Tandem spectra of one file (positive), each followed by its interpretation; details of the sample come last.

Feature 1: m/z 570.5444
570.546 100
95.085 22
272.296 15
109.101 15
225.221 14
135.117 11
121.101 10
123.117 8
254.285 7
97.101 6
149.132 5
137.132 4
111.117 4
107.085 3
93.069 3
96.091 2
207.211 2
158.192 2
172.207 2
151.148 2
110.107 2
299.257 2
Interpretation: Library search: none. No confident formula. Low-mass fragments fit 151.148 C11H19+, 149.132 C11H17+, 137.132 C10H17+, 135.117 C10H15+, 123.117 C9H15+, 121.101 C9H13+, 111.117 C8H15+, 109.101 C8H13+, 107.085 C8H11+, 97.101 C7H13+, 95.085 C7H11+, 93.069 C7H9+. tR 22.4 min.

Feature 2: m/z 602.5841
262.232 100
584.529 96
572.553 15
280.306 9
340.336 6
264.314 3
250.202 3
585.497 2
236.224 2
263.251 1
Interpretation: Ion formula C40H76NO2+; adduct and structure open. A better scan would help confirm this. tR 23.5 min.

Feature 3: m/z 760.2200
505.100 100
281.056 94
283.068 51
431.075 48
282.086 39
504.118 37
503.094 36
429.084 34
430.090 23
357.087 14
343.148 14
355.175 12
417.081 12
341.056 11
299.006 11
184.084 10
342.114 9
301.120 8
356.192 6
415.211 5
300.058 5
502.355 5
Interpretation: Likely siloxane background ion. A better scan would help confirm this. tR 22.6 min.

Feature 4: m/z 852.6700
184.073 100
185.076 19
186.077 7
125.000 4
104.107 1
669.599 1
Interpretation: A weak lead: PC O-42:5, C50H92NO7P, [M+H]+. The selected precursor is its M+2 isotope peak. tR 22.7 min.

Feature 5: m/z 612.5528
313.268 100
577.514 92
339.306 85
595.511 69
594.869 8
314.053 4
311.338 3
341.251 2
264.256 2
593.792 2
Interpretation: Ion formula C37H74NO5+; adduct and structure open. tR 23.1 min.

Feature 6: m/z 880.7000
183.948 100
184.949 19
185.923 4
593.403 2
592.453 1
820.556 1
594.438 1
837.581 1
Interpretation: Ion formula probably C52H97NO7P+. The selected precursor is its M+2 isotope peak. tR 23.6 min.

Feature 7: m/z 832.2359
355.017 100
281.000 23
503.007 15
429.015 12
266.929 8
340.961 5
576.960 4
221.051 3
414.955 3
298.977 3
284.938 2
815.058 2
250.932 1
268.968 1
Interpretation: Likely siloxane background ion. A better scan would help confirm this. tR 23.3 min.

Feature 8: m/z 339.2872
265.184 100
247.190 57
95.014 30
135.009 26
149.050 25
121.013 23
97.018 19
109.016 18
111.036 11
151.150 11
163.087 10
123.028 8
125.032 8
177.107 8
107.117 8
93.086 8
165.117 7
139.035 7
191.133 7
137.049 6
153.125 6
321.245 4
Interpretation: Ion formula C21H39O3+; adduct and structure open. A better scan would help confirm this. Some main peaks are unassigned, so the spectrum may be mixed. tR 23.2 min.

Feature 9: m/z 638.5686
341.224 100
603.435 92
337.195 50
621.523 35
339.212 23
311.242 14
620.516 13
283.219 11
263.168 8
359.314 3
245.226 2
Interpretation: Ion formula probably C39H76NO5+. tR 23.3 min.

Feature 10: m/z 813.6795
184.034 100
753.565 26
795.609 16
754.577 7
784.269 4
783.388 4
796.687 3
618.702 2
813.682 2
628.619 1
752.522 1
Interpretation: Ion formula probably C47H94N2O6P+. A better scan would help confirm this. Some main peaks are unassigned, so the spectrum may be mixed. tR 23.5 min.

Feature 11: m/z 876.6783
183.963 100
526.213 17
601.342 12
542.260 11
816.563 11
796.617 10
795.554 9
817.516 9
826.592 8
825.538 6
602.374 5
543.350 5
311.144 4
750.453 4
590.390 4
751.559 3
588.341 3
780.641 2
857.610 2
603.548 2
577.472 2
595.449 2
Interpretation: Probably PC O-44:6, C52H94NO7P, as [M+H]+. A better scan would help confirm this. tR 23.6 min.
Peak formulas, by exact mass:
183.963 C2H3NO7P+
796.617 C46H87NO7P+

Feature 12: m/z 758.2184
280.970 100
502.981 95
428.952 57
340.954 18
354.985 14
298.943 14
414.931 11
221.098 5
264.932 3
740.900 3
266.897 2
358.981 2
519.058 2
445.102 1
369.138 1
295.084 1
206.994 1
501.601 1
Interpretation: Likely siloxane background ion. A better scan would help confirm this. tR 22.6 min.

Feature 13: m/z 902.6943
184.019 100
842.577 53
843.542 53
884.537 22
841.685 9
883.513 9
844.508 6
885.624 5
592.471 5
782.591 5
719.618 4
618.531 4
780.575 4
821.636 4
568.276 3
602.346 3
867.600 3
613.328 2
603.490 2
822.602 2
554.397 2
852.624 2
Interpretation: Ion formula probably C54H97NO7P+. A better scan would help confirm this. Some main peaks are unassigned, so the spectrum may be mixed. tR 23.5 min.

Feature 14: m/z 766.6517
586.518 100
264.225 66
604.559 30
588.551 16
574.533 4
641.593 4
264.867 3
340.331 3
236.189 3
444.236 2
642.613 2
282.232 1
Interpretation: Ion formula C46H88NO7+; adduct and structure open. A better scan would help confirm this. tR 23.3 min.

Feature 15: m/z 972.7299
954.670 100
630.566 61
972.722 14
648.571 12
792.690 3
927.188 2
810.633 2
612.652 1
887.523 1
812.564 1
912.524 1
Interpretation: Ion formula C54H102NO13+; adduct and structure open. A better scan would help confirm this. tR 22.8 min.

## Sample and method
Sample origin: Homo sapiens
Acquired on: LTQ Velos ETD
Study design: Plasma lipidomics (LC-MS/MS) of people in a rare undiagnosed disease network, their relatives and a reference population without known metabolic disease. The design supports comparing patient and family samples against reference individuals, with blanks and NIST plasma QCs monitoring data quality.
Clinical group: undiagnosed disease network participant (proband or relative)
Method: LC-MS/MS lipidomics positive mode
Material: blood plasma
Dataset: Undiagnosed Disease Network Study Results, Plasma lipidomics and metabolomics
